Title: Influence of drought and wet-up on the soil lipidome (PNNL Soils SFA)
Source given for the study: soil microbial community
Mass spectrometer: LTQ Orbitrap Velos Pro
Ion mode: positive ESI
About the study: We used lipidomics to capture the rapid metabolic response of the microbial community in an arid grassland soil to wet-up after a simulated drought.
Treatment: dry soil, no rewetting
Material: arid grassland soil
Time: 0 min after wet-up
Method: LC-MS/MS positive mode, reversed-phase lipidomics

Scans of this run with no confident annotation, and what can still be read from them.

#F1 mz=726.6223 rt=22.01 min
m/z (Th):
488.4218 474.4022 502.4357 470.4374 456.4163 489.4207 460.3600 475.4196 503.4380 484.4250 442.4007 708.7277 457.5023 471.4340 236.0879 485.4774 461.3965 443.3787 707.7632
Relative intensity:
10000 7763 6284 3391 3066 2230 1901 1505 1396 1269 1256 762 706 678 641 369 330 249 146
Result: The ion is C43H84NO7+. This scan alone may not settle the call.

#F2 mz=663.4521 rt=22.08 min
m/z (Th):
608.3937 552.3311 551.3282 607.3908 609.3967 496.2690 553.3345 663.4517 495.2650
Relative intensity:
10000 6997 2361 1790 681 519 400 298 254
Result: Ion C42H64O4P+, likely [M+H]+ of C42H63O4P; structure open.

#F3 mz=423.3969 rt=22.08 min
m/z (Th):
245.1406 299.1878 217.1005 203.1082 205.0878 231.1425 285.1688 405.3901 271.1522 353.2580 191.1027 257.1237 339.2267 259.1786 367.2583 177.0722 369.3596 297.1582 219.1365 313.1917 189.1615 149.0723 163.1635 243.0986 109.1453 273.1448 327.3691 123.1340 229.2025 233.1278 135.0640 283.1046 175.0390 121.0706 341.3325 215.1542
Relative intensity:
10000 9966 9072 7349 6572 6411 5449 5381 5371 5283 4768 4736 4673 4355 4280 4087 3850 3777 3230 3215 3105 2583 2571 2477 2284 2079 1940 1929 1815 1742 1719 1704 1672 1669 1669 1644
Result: Ion formula probably C31H51+. This scan alone may not settle the call. Some main peaks are unassigned, so the spectrum may be mixed.

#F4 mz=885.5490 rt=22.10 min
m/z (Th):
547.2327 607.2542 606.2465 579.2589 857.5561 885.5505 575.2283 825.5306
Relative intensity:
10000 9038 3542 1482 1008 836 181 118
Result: [M+H]+ of C55H72N4O6; a weak lead is Pheophytin-b, C=Cc1c(C)c2cc3nc(c4c5[nH]c(cc6nc(cc1[nH]2)C(C=O)=C6CC)c(C)c5C(=O)C4C(=O)OC)C(CCC(=O)OCC=C(C)CCCC(C)CCCC(C)CCCC(C)C)C3C or something close to it. Likely class: Tetrapyrroles and derivatives. (p = 0.67).
Assigned peaks: 885.5505 C55H73N4O6+ (precursor); 857.5561 C54H73N4O5+ (CO lost); 607.2542 C35H35N4O6+; 606.2465 C35H34N4O6+•; 579.2589 C34H35N4O5+; 547.2327 C33H31N4O4+
Structure candidates for C55H72N4O6 [M+H]+, most likely first: Pheophytin-b, C=Cc1c(C)c2cc3nc(c4c5[nH]c(cc6nc(cc1[nH]2)C(C=O)=C6CC)c(C)c5C(=O)C4C(=O)OC)C(CCC(=O)OCC=C(C)CCCC(C)CCCC(C)CCCC(C)C)C3C 67%; none of these 33%

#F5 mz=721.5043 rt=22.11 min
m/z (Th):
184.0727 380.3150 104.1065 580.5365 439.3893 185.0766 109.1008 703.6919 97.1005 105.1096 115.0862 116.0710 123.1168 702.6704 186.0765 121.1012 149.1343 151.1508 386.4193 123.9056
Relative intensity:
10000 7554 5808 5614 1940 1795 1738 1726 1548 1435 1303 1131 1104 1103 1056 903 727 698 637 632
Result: Small ions: 123.1168 C9H15+, 121.1012 C9H13+, 116.0710 C5H10NO2+, 115.0862 C5H11N2O+, 109.1008 C8H13+, 104.1065 C5H14NO+, 97.1005 C7H13+. No formula scored well. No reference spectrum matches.

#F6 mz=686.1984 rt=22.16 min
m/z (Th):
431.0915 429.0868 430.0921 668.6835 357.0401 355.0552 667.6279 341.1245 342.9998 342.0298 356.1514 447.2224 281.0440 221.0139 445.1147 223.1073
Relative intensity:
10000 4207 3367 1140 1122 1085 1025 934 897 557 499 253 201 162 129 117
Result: Reads as siloxane background ion. This scan alone may not settle the call. (p = 0.93)

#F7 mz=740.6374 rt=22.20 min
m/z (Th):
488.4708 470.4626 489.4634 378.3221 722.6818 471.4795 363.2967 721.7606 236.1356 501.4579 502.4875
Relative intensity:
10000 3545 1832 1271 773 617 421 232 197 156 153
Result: The ion is C44H86NO7+. This scan alone may not settle the call.

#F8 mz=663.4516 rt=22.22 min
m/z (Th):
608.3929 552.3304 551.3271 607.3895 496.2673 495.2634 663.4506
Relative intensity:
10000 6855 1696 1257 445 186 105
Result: Ion C42H64O4P+, likely [M+H]+ of C42H63O4P; structure open.

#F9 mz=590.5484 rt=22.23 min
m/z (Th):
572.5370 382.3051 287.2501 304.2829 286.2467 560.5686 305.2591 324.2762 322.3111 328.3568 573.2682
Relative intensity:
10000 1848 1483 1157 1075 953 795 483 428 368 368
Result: Tentatively the lipid Cer 38:3;O2 (C38H71NO3, [M+H]+). This scan alone may not settle the call. (p = 0.68).
Assigned peaks: 572.5370 C38H70NO2+ (H2O lost); 304.2829 C17H38NO3+

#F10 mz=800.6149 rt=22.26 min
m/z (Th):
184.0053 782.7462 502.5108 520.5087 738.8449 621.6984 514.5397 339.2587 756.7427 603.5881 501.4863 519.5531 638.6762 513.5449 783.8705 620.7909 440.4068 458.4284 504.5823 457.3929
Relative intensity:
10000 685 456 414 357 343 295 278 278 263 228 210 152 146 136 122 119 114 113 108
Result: Ion formula probably C45H87NO8P+. This scan alone may not settle the call. Some main peaks are unassigned, so the spectrum may be mixed.

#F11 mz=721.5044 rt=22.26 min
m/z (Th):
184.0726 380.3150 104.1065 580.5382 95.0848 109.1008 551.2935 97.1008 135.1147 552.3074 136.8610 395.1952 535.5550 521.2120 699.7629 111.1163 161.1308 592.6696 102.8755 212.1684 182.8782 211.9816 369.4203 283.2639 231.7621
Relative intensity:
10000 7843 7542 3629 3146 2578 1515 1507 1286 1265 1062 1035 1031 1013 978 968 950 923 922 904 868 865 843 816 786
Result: Small ions: 111.1163 C8H15+, 109.1008 C8H13+, 104.1065 C5H14NO+, 97.1008 C7H13+, 95.0848 C7H11+. No formula scored well. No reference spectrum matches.

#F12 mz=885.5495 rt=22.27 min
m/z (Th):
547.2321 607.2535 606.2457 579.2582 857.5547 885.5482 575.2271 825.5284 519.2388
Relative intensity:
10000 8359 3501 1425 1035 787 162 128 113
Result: [M+H]+ of C55H72N4O6; a weak lead is Pheophytin-b, C=Cc1c(C)c2cc3nc(c4c5[nH]c(cc6nc(cc1[nH]2)C(C=O)=C6CC)c(C)c5C(=O)C4C(=O)OC)C(CCC(=O)OCC=C(C)CCCC(C)CCCC(C)CCCC(C)C)C3C or something close to it. Likely class: Tetrapyrroles and derivatives. (p = 0.67).
Assigned peaks: 885.5482 C55H73N4O6+ (precursor); 857.5547 C54H73N4O5+ (CO lost); 607.2535 C35H35N4O6+; 606.2457 C35H34N4O6+•; 579.2582 C34H35N4O5+; 547.2321 C33H31N4O4+
Structure candidates for C55H72N4O6 [M+H]+, most likely first: Pheophytin-b, C=Cc1c(C)c2cc3nc(c4c5[nH]c(cc6nc(cc1[nH]2)C(C=O)=C6CC)c(C)c5C(=O)C4C(=O)OC)C(CCC(=O)OCC=C(C)CCCC(C)CCCC(C)CCCC(C)C)C3C 67%; none of these 33%

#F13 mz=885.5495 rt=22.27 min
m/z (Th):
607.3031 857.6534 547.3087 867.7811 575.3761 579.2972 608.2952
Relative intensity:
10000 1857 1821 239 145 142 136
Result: [M+H]+ of C55H72N4O6; a weak lead is Pheophytin-b, C=Cc1c(C)c2cc3nc(c4c5[nH]c(cc6nc(cc1[nH]2)C(C=O)=C6CC)c(C)c5C(=O)C4C(=O)OC)C(CCC(=O)OCC=C(C)CCCC(C)CCCC(C)CCCC(C)C)C3C or something close to it. Likely class: Tetrapyrroles and derivatives. This scan alone may not settle the call. (p = 0.61).
Assigned peaks: 607.3031 C39H43O6+; 547.3087 C40H39N2+
Structure candidates for C55H72N4O6 [M+H]+, most likely first: Pheophytin-b, C=Cc1c(C)c2cc3nc(c4c5[nH]c(cc6nc(cc1[nH]2)C(C=O)=C6CC)c(C)c5C(=O)C4C(=O)OC)C(CCC(=O)OCC=C(C)CCCC(C)CCCC(C)CCCC(C)C)C3C 61%; none of these 39%

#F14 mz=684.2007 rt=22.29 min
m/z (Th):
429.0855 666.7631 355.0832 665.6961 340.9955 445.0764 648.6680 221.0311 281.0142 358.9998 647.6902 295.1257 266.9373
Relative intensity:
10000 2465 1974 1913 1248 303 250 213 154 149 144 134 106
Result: Reads as siloxane background ion. This scan alone may not settle the call. (p = 0.93)

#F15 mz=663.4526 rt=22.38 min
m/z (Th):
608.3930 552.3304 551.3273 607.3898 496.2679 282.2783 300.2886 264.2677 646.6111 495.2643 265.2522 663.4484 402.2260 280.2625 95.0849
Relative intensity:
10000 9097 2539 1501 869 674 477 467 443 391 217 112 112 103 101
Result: Ion C42H64O4P+, likely [M+H]+ of C42H63O4P; structure open.
